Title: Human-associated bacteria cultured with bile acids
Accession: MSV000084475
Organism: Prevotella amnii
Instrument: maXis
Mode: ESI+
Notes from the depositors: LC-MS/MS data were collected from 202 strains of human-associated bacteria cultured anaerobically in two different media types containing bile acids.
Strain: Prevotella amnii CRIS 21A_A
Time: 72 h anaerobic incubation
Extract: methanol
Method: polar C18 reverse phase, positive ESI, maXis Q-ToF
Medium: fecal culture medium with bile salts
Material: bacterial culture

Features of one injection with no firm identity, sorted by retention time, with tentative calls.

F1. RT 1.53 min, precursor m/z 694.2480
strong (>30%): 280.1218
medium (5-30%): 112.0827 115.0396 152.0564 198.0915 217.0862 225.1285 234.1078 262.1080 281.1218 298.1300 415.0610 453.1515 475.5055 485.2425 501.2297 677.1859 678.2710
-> Low-mass fragments fit 115.0396 C5H7O3+.

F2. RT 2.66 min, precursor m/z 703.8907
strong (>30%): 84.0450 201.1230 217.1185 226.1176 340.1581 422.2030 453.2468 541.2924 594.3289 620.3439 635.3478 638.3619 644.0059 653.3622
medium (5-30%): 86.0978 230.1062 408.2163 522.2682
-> Low-mass fragments fit 84.0450 C4H6NO+. Commonly read as 84.0450 (glutamate or glutamine fragment), though other structures fit.

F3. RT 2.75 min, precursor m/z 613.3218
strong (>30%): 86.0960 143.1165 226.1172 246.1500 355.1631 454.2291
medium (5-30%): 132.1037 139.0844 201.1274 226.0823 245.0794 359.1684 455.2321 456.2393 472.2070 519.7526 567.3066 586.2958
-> Low-mass fragments fit 86.0960 C5H12N+. Commonly read as 86.0960 (leucine or isoleucine immonium), though other structures fit.

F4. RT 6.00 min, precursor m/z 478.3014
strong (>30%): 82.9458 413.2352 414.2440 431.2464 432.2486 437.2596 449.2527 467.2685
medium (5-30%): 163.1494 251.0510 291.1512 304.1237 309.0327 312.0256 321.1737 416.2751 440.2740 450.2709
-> Losses from the precursor: C2H4 to 450.2709. Low-mass fragments fit 163.1494 C12H19+.
